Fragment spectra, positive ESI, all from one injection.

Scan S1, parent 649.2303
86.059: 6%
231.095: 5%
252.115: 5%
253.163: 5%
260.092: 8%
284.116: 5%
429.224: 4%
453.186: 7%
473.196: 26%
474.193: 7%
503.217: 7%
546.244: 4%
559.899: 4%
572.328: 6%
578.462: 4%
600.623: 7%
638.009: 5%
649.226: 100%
Mass differences fit C6H8O6 to 473.196. Fragments with one fitting formula: 86.059 C4H8NO+. Formula: undetermined. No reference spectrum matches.

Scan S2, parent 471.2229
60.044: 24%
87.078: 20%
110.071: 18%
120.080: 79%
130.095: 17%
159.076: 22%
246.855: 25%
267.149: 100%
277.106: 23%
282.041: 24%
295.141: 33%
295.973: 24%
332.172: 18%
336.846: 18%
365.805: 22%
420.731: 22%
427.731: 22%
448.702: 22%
Tentative composition C24H31N4O6+. Estimated probability 0.57.

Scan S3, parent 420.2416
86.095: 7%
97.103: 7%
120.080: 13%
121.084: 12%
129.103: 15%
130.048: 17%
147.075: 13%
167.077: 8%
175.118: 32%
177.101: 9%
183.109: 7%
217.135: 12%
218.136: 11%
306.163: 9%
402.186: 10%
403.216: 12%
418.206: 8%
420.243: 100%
Mass differences fit NH3 to 403.216. Fragments with one fitting formula: 147.075 C5H11N2O3+, 129.103 C6H13N2O+, 120.080 C8H10N+. Formula candidates: C21H34N5O2S+, score 0.20. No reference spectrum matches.

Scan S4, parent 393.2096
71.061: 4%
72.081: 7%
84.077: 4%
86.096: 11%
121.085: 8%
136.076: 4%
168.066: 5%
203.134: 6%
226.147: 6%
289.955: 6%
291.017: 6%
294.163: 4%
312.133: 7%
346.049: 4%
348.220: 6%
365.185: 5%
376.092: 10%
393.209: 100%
Fragments with one fitting formula: 121.085 C5H13O3+, 86.096 C5H12N+, 72.081 C4H10N+. Formula: undetermined. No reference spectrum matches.

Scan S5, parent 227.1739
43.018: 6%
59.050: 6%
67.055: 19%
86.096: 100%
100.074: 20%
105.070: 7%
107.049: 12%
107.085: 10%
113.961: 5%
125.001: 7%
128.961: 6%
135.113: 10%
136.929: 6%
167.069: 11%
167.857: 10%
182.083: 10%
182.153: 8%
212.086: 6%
Tentative composition C12H23N2O2+. Estimated probability 0.54.

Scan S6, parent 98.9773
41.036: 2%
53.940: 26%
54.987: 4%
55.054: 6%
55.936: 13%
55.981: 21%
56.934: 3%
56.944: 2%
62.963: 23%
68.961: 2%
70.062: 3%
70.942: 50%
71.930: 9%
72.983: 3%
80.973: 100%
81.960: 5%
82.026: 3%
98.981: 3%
Likely inorganic or metal-containing ion. Estimated probability 0.80.

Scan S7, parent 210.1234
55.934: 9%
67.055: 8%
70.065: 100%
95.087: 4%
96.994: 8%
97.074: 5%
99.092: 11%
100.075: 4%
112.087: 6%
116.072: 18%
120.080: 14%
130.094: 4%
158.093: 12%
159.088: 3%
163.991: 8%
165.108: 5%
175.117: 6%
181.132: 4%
Tentative composition C10H16N3O2+. Estimated probability 0.60.

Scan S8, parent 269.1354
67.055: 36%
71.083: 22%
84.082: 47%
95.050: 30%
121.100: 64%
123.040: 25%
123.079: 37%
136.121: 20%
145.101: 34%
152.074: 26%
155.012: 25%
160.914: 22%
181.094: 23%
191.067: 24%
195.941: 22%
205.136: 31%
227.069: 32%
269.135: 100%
Mass differences fit C6H10O4 to 123.079. Fragments with one fitting formula: 145.101 C11H13+, 67.055 C5H7+. Formula: undetermined. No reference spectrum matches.

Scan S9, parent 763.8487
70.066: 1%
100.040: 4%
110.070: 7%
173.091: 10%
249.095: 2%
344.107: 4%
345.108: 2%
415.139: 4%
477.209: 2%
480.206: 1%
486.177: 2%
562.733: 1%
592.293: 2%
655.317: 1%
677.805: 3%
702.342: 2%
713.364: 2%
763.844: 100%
Fragments with one fitting formula: 100.040 C4H6NO2+, 70.066 C4H8N+. Formula: undetermined. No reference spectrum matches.

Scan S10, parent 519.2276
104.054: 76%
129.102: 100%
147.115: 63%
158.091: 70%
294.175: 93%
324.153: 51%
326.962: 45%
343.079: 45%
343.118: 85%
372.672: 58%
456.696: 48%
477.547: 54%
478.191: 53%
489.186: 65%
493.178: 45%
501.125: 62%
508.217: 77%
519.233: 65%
Formula: undetermined. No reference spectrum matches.

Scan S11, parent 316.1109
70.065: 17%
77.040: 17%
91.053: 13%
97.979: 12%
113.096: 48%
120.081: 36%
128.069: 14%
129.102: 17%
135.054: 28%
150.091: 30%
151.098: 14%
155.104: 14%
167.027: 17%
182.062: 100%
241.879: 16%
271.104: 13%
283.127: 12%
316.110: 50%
Tentatively 5-O-Desmethyl Omeprazole Sulfide, COc1c(C)cnc(CSc2nc3ccc(O)cc3[nH]2)c1C (C16H17N3O2S, [M+H]+). Estimated probability 0.70.
Ranked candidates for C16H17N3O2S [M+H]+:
5-O-Desmethyl Omeprazole Sulfide, COc1c(C)cnc(CSc2nc3ccc(O)cc3[nH]2)c1C: 70%
none of these: 30%

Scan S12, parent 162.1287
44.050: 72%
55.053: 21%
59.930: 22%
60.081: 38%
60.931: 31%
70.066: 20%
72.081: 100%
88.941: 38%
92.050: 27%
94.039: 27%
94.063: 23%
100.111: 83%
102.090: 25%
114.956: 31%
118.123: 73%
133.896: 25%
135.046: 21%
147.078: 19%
Fragments with one fitting formula: 100.111 C6H14N+, 92.050 C6H6N+, 44.050 C2H6N+. Formula: undetermined. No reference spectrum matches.

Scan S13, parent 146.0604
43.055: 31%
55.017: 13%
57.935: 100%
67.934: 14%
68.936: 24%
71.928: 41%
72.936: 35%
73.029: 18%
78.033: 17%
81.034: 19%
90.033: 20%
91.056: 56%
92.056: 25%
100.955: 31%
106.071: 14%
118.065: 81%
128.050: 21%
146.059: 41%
Mass differences fit H2O to 128.050, CO to 118.065. Tentative composition C9H8NO+. Much of the strong signal is not assigned to this ion.

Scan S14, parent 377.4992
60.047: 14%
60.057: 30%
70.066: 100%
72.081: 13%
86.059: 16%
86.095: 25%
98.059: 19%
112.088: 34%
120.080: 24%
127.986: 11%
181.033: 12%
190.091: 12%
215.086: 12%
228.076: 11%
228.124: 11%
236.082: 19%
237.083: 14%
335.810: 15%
Fragments with one fitting formula: 120.080 C8H10N+, 86.095 C5H12N+, 70.066 C4H8N+. Formula: undetermined. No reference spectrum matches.

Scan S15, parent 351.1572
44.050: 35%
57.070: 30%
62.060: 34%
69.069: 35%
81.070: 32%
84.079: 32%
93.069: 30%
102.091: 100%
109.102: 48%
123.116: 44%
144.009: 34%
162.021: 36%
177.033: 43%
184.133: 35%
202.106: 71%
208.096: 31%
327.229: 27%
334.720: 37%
Fragments with one fitting formula: 123.116 C9H15+, 109.102 C8H13+, 44.050 C2H6N+. Formula candidates: C14H27N2O6S+, score 0.10. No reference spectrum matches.

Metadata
Organism or sample type: Homo sapiens
MS platform: 6545 Q-TOF LC/MS
Project: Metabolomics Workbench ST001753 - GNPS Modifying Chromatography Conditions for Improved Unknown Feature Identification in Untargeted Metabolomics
